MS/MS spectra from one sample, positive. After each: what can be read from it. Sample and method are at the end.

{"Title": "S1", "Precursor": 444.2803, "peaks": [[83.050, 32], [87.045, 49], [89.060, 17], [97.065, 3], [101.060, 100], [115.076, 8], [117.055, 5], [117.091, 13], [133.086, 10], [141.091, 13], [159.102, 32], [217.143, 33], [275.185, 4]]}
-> C19H42NO10+; most likely C19H38O10 as [M+NH4]+. No structure assigned. Retention 5.9 min.
Fragment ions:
- m/z 83.050 C5H7O+
- m/z 87.045 C4H7O2+
- m/z 89.060 C4H9O2+
- m/z 101.060 C5H9O2+
- m/z 115.076 C6H11O2+
- m/z 117.055 C5H9O3+
- m/z 117.091 C6H13O2+
- m/z 133.086 C6H13O3+
- m/z 141.091 C8H13O2+
- m/z 159.102 C8H15O3+
- m/z 217.143 C11H21O4+

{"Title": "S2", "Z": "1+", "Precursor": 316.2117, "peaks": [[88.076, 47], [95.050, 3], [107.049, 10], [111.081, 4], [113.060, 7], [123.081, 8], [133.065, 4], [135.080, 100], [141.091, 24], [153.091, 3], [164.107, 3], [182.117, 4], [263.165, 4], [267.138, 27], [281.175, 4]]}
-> Ion formula probably C16H30NO5+. Retention 6.1 min.
Fragment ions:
- m/z 107.049 C7H7O+
- m/z 111.081 C7H11O+
- m/z 113.060 C6H9O2+
- m/z 135.080 C9H11O+
- m/z 141.091 C8H13O2+
- m/z 182.117 C10H16NO2+
- m/z 263.165 C16H23O3+

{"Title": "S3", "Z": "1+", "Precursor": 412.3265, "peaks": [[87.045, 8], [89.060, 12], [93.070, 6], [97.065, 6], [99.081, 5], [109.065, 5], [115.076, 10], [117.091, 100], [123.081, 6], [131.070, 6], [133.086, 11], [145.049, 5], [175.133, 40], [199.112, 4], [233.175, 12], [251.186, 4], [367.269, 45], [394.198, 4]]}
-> Ion formula probably C20H46NO7+. Retention 6.3 min.
Fragment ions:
- m/z 87.045 C4H7O2+
- m/z 89.060 C4H9O2+
- m/z 93.070 C7H9+
- m/z 97.065 C6H9O+
- m/z 99.081 C6H11O+
- m/z 109.065 C7H9O+
- m/z 115.076 C6H11O2+
- m/z 117.091 C6H13O2+
- m/z 131.070 C6H11O3+
- m/z 133.086 C6H13O3+
- m/z 145.049 C6H9O4+
- m/z 175.133 C9H19O3+
- m/z 251.186 C12H27O5+
- m/z 367.269 C18H39O7+
Candidates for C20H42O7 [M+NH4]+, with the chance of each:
- CCOCC(C)OCC(C)OCC(C)OCC(C)OCC(C)OCC(C)O, p=0.32
- CCOC(C)COC(C)COC(C)COC(C)COC(C)COC(C)CO, p=0.15
- other, p=0.53

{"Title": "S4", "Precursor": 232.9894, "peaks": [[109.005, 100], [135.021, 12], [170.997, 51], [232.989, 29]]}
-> Ion formula probably C6H12Cl2O3P+. Retention 5.9 min.
Candidates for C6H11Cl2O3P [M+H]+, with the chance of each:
- 1-chloro-2-[2-chloroethoxy(ethenyl)phosphoryl]oxyethane, C=CP(=O)(OCCCl)OCCCl, p=0.44
- other, p=0.56

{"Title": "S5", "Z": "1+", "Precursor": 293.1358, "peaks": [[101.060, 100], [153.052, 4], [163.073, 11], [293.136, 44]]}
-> Ion formula probably C14H22NaO5+. Retention 6.1 min.
Fragment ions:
- m/z 101.060 C5H9O2+
- m/z 163.073 C8H12NaO2+
- m/z 293.136 C14H22NaO5+ (precursor)

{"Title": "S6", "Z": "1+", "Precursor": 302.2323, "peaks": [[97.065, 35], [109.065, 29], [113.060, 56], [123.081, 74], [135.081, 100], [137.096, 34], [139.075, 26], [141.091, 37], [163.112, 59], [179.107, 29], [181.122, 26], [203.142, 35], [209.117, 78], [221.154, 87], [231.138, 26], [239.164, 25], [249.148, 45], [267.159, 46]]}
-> Ion formula probably C16H32NO4+. Retention 6.1 min.
Fragment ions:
- m/z 97.065 C6H9O+
- m/z 109.065 C7H9O+
- m/z 113.060 C6H9O2+
- m/z 135.081 C9H11O+
- m/z 137.096 C9H13O+
- m/z 139.075 C8H11O2+
- m/z 141.091 C8H13O2+
- m/z 163.112 C11H15O+
- m/z 221.154 C14H21O2+
- m/z 239.164 C14H23O3+

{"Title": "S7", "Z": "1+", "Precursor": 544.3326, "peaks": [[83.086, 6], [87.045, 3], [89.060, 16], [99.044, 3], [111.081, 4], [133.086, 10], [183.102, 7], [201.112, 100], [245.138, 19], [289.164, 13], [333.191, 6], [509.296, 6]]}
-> [M+NH4]+ of C24H46O12; best candidate, uncertain: O=C(CCCCCCC(=O)OCCOCCOCCOCCO)OCCOCCOCCOCCO. Likely class: Fatty Acyls. Retention 6.1 min.
Fragment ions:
- m/z 83.086 C6H11+
- m/z 89.060 C4H9O2+
- m/z 111.081 C7H11O+
- m/z 133.086 C6H13O3+
- m/z 183.102 C10H15O3+
- m/z 201.112 C10H17O4+
- m/z 245.138 C12H21O5+
- m/z 289.164 C14H25O6+
- m/z 509.296 C24H45O11+
Candidates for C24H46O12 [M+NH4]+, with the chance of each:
- O=C(CCCCCCC(=O)OCCOCCOCCOCCO)OCCOCCOCCOCCO, p=0.62
- other, p=0.38

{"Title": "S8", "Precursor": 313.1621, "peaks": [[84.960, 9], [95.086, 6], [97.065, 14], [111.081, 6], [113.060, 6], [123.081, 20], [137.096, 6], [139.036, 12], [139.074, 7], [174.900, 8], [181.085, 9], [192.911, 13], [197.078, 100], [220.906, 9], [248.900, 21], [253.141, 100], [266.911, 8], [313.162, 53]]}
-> C14H26NaO6+; most likely C14H26O6 as [M+Na]+. No structure assigned. Retention 6.1 min.
Fragment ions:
- m/z 95.086 C7H11+
- m/z 97.065 C6H9O+
- m/z 111.081 C7H11O+
- m/z 113.060 C6H9O2+
- m/z 137.096 C9H13O+
- m/z 139.036 C5H8NaO3+
- m/z 181.085 C8H14NaO3+
- m/z 197.078 C8H14NaO4+
- m/z 253.141 C12H22NaO4+
- m/z 313.162 C14H26NaO6+ (precursor)

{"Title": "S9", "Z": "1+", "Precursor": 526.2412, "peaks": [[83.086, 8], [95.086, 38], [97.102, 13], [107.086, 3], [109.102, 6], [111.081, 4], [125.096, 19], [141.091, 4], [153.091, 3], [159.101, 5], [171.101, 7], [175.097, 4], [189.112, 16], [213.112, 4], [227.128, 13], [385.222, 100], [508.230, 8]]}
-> Candidate ion formulas, none certain: C29H36NO8+ 0.54; C27H37NNaO8+ 0.12. If C29H36NO8+: main product ions: 227.128 C12H19O4+, 189.112 C9H17O4+, 175.097 C8H15O4+, 171.101 C9H15O3+, 159.101 C8H15O3+, 141.091 C8H13O2+, 125.096 C8H13O+, 111.081 C7H11O+, 109.102 C8H13+, 97.102 C7H13+, 95.086 C7H11+, 83.086 C6H11+. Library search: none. Retention 6.1 min.

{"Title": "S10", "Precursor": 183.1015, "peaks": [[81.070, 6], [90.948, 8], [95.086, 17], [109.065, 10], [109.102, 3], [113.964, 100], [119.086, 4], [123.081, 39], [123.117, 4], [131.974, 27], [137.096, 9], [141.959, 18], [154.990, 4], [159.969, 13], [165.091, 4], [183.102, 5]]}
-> C10H15O3+; most likely C10H14O3 as [M+H]+. No structure assigned. Much of the strong signal is not assigned to this ion. Retention 6.1 min.

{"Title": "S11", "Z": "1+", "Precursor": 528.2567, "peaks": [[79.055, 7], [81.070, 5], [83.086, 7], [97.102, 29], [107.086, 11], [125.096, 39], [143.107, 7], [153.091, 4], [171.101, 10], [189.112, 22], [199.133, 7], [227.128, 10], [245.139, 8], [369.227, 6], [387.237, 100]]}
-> Ion formula probably C29H38NO8+. The call may need more than this one scan. Retention 5.9 min.
Fragment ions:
- m/z 79.055 C6H7+
- m/z 81.070 C6H9+
- m/z 83.086 C6H11+
- m/z 97.102 C7H13+
- m/z 107.086 C8H11+
- m/z 125.096 C8H13O+
- m/z 143.107 C8H15O2+
- m/z 153.091 C9H13O2+
- m/z 171.101 C9H15O3+
- m/z 189.112 C9H17O4+
- m/z 199.133 C11H19O3+
- m/z 227.128 C12H19O4+
- m/z 245.139 C12H21O5+

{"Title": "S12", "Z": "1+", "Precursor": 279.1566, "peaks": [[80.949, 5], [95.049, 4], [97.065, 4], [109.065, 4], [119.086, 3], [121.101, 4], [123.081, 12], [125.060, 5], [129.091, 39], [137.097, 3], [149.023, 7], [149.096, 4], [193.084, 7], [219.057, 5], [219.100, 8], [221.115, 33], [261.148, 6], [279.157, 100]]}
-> Ion formula probably C14H24NaO4+. Retention 6.1 min.
Fragment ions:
- m/z 95.049 C6H7O+
- m/z 97.065 C6H9O+
- m/z 109.065 C7H9O+
- m/z 119.086 C9H11+
- m/z 121.101 C9H13+
- m/z 125.060 C7H9O2+
- m/z 129.091 C7H13O2+
- m/z 137.097 C9H13O+
- m/z 149.096 C10H13O+
- m/z 193.084 C9H14NaO3+
- m/z 219.100 C11H16NaO3+
- m/z 221.115 C11H18NaO3+
- m/z 279.157 C14H24NaO4+ (precursor)

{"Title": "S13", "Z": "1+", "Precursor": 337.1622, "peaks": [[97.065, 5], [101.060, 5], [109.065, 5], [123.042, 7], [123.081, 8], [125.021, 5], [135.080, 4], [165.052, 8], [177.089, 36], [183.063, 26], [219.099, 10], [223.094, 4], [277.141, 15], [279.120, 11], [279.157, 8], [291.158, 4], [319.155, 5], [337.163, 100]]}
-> C16H26NaO6+; most likely C16H26O6 as [M+Na]+. No structure assigned. Retention 6.2 min.
Fragment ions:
- m/z 97.065 C6H9O+
- m/z 101.060 C5H9O2+
- m/z 109.065 C7H9O+
- m/z 123.042 C5H8NaO2+
- m/z 125.021 C4H6NaO3+
- m/z 135.080 C9H11O+
- m/z 165.052 C7H10NaO3+
- m/z 177.089 C9H14NaO2+
- m/z 183.063 C7H12NaO4+
- m/z 219.099 C11H16NaO3+
- m/z 223.094 C10H16NaO4+
- m/z 277.141 C14H22NaO4+
- m/z 279.120 C13H20NaO5+
- m/z 279.157 C14H24NaO4+
- m/z 291.158 C15H24NaO4+
- m/z 337.163 C16H26NaO6+ (precursor)

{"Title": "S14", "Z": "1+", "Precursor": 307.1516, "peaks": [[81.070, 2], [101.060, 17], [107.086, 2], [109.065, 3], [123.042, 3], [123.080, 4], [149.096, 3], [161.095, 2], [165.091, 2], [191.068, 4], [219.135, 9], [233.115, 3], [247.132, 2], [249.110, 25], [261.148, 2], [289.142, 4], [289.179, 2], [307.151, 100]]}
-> C15H24NaO5+; most likely C15H24O5 as [M+Na]+. No structure assigned. Retention 6.2 min.
Fragment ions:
- m/z 81.070 C6H9+
- m/z 101.060 C5H9O2+
- m/z 107.086 C8H11+
- m/z 109.065 C7H9O+
- m/z 123.042 C5H8NaO2+
- m/z 149.096 C10H13O+
- m/z 161.095 C9H14NaO+
- m/z 165.091 C10H13O2+
- m/z 191.068 C9H12NaO3+
- m/z 219.135 C12H20NaO2+
- m/z 233.115 C12H18NaO3+
- m/z 247.132 C13H20NaO3+
- m/z 249.110 C12H18NaO4+
- m/z 261.148 C14H22NaO3+
- m/z 289.142 C15H22NaO4+
- m/z 307.151 C15H24NaO5+ (precursor)

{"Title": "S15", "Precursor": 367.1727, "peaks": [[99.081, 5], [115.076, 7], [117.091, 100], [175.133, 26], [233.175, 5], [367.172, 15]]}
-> Ion formula probably C19H27O7+. Retention 6.2 min.
Fragment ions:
- m/z 99.081 C6H11O+
- m/z 115.076 C6H11O2+
- m/z 117.091 C6H13O2+
- m/z 175.133 C9H19O3+
- m/z 367.172 C19H27O7+ (precursor)

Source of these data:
Mass spectrometer: Q Exactive
Run type: blank
Project: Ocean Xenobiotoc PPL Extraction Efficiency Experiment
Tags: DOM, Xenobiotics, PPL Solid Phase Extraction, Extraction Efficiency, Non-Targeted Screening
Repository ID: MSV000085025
